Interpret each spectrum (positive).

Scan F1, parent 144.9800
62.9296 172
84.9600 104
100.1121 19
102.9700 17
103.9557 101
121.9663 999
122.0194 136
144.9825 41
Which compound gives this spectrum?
Likely inorganic or metal-containing ion. Estimated probability 0.80. It comes off at 5.6 min.

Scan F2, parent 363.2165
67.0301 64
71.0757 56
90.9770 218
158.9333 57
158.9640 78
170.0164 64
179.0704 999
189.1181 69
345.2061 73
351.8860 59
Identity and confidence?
Tentative composition C21H31O5+. Estimated probability 0.63. It comes off at 5.6 min.
Peak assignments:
- m/z 179.0704 C10H11O3+
- m/z 345.2061 C21H29O4+

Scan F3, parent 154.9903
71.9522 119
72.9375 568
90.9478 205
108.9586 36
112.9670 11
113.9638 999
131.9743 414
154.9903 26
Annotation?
Likely inorganic or metal-containing ion. Estimated probability 0.80. It comes off at 5.6 min.

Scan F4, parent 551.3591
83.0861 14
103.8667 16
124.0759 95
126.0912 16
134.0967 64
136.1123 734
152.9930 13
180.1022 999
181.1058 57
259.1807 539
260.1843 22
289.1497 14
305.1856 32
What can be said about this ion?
Small ions: 136.1123 C9H14N+, 134.0967 C9H12N+, 124.0759 C7H10NO+. Formula candidates: C32H47N4O4+, score 0.13. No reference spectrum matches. It comes off at 5.7 min.

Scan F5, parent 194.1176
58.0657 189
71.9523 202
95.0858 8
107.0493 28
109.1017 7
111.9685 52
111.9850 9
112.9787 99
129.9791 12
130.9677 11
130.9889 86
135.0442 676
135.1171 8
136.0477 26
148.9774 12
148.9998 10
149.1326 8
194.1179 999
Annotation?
C11H16NO2+; most likely C11H16NO2 as [M]+. No structure assigned. Estimated probability 0.81. It comes off at 5.7 min.
Peak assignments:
- m/z 58.0657 C3H8N+
- m/z 107.0493 C7H7O+
- m/z 135.0442 C8H7O2+
- m/z 194.1179 C11H16NO2+ precursor
Candidates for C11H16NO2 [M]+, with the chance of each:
- (4-carboxyphenyl)methyl-trimethylazanium, C[N+](C)(C)Cc1ccc(C(=O)O)cc1 48%
- (3-carboxyphenyl)methyl-trimethylazanium, C[N+](C)(C)Cc1cccc(C(=O)O)c1 3%
- something else 49%

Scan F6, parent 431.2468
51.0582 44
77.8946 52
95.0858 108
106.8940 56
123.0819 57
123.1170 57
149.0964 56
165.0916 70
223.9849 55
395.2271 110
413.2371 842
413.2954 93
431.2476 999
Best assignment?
Precursor loses H2O to 413.2371, 2 H2O to 395.2271. Small ions: 165.0916 C10H13O2+, 149.0964 C10H13O+, 123.1170 C9H15+, 95.0858 C7H11+. No formula scored well. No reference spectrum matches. It comes off at 5.7 min.

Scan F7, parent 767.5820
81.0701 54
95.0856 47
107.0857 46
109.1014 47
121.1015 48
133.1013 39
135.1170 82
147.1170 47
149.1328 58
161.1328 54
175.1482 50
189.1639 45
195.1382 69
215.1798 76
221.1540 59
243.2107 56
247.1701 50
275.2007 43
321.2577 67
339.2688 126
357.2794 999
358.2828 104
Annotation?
Tentatively CC(CCC(=O)OC1CCC2(C)C(CCC3C2CC(O)C2(C)C(C(C)CCC(=O)O)CCC32)C1)C1CCC2C3CCC4CC(O)CCC4(C)C3CC(O)C12C or a related isomer (C48H78O7, [M+H]+). Estimated probability 0.51. It comes off at 5.8 min.
Peak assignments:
- m/z 81.0701 C6H9+
- m/z 95.0856 C7H11+
- m/z 107.0857 C8H11+
- m/z 109.1014 C8H13+
- m/z 121.1015 C9H13+
- m/z 135.1170 C10H15+
- m/z 147.1170 C11H15+
- m/z 149.1328 C11H17+
- m/z 161.1328 C12H17+
- m/z 175.1482 C13H19+
- m/z 189.1639 C14H21+
- m/z 195.1382 C12H19O2+
- m/z 215.1798 C16H23+
- m/z 221.1540 C14H21O2+
- m/z 243.2107 C18H27+
- m/z 247.1701 C16H23O2+
- m/z 275.2007 C18H27O2+
- m/z 321.2577 C24H33+
- m/z 339.2688 C24H35O+
- m/z 357.2794 C24H37O2+

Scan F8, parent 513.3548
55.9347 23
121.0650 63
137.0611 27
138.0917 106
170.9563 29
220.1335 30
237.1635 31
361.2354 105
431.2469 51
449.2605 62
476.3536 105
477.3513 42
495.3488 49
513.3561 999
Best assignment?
C30H50NaO5+; most likely C30H50O5 as [M+Na]+. No structure assigned. It comes off at 5.8 min.

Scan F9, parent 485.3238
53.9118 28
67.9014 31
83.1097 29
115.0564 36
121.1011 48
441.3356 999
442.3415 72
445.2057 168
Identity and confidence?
Precursor loses CO2 to 441.3356. Formula candidates: C23H50O8P+, score 0.27. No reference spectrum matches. It comes off at 5.8 min.

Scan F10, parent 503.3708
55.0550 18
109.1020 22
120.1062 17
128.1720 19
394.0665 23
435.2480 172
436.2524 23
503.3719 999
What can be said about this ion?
Small ions: 109.1020 C8H13+, 55.0550 C4H7+. No formula scored well. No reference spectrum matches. It comes off at 5.8 min.

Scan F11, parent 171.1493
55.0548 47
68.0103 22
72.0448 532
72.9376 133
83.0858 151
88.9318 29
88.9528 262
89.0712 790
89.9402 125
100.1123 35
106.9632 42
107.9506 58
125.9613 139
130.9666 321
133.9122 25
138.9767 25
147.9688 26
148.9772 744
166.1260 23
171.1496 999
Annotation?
[M+H]+ of C9H18N2O; best candidate, uncertain: 3-Cyclohexyl-1,1-dimethylurea, CN(C)C(=O)NC1CCCCC1. It comes off at 5.8 min.

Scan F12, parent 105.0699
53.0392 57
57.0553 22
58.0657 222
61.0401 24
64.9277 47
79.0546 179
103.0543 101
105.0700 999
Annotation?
Composition C8H9+; not identified further. This scan alone may not settle the call. It comes off at 5.8 min.

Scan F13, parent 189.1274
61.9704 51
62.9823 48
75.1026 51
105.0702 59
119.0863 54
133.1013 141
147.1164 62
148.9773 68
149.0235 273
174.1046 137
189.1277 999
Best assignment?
Composition C13H17O+; not identified further. It comes off at 5.9 min.

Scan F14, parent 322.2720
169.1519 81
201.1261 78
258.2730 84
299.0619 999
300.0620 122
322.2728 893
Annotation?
Composition C18H37NNaO2+; not identified further. This ion alone may not settle the call. Some main peaks are unassigned, so the spectrum may be mixed. It comes off at 5.9 min.

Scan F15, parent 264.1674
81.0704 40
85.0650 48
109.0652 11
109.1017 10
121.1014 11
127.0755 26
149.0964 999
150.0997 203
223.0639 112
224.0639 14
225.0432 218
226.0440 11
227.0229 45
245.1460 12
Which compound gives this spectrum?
Tentative composition C16H23O3+. The selected precursor is its M+1 isotope peak. Estimated probability 0.59. It comes off at 5.9 min.

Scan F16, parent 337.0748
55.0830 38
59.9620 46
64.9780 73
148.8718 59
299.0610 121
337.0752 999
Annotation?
Likely siloxane background ion. This scan alone may not settle the call. Estimated probability 0.93. It comes off at 5.9 min.

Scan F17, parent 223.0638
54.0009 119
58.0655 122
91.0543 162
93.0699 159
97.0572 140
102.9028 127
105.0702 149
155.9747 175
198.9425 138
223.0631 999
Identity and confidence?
Likely inorganic or metal-containing ion. This scan alone may not settle the call. Estimated probability 0.78. It comes off at 5.9 min.

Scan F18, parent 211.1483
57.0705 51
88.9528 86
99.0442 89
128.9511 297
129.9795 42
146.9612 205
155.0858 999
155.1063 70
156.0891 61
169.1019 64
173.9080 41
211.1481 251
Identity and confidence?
Composition C16H19+; not identified further. This scan alone may not settle the call. Estimated probability 0.96. It comes off at 5.9 min.
Peak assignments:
- m/z 57.0705 C4H9+
- m/z 155.0858 C12H11+
- m/z 169.1019 C13H13+
- m/z 211.1481 C16H19+ precursor

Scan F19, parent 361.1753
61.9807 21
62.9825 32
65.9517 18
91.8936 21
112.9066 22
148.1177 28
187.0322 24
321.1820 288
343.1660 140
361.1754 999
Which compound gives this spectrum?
Precursor loses H2O to 343.1660. Formula candidates: C19H25N2O5+, score 0.61. If right, neutral C19H24N2O5, [M+H]+. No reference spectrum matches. It comes off at 5.9 min.

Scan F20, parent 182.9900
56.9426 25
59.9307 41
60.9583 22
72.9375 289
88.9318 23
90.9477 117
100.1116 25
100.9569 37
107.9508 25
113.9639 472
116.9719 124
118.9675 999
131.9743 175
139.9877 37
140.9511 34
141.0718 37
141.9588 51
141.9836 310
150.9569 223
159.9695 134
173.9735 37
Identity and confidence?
Likely inorganic or metal-containing ion. Estimated probability 0.80. It comes off at 5.9 min.

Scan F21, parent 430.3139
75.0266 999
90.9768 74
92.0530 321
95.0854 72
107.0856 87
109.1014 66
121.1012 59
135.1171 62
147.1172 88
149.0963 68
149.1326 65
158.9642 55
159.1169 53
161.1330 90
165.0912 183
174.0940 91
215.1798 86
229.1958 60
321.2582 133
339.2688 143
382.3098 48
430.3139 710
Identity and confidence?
Likely CSCCNC(=O)CCC(C)C1CCC2C3CCC4CC(O)CCC4(C)C3CC(O)C12C (C27H47NO3S, [M+H-2H2O]+). Estimated probability 0.71. It comes off at 6.0 min.
Peak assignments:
- m/z 75.0266 C3H7S+
- m/z 92.0530 C3H10NS+
- m/z 95.0854 C7H11+
- m/z 107.0856 C8H11+
- m/z 109.1014 C8H13+
- m/z 121.1012 C9H13+
- m/z 135.1171 C10H15+
- m/z 147.1172 C11H15+
- m/z 149.0963 C10H13O+
- m/z 149.1326 C11H17+
- m/z 159.1169 C12H15+
- m/z 161.1330 C12H17+
- m/z 174.0940 C8H16NOS+
- m/z 215.1798 C16H23+
- m/z 229.1958 C17H25+
- m/z 321.2582 C24H33+
- m/z 339.2688 C24H35O+
- m/z 382.3098 C26H40NO+
- m/z 430.3139 C27H44NOS+ precursor
Candidates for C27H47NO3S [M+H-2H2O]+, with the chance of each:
- CSCCNC(=O)CCC(C)C1CCC2C3CCC4CC(O)CCC4(C)C3CC(O)C12C 71%
- something else 29%

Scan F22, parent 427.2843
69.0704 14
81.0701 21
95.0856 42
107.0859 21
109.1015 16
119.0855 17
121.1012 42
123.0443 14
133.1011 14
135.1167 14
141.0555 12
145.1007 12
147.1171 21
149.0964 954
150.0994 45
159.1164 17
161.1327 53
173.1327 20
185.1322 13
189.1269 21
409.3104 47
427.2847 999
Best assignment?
Tentative composition C27H39O4+. Estimated probability 0.73. It comes off at 6.0 min.
Peak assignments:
- m/z 95.0856 C7H11+
- m/z 121.1012 C9H13+
- m/z 149.0964 C10H13O+
- m/z 161.1327 C12H17+
- m/z 427.2847 C27H39O4+ precursor

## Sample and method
Organism or sample type: Rattus norvegicus
MS platform: Q Exactive
Preparation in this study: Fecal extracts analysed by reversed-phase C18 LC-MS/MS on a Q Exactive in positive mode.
Run details: setting: chronic disruption of rhythms; material: feces; treatment: control diet
Study: ONR Primary - Rat - fecal
Keywords: ONR, Stool, metabolomics, sleep, GNPS
Repository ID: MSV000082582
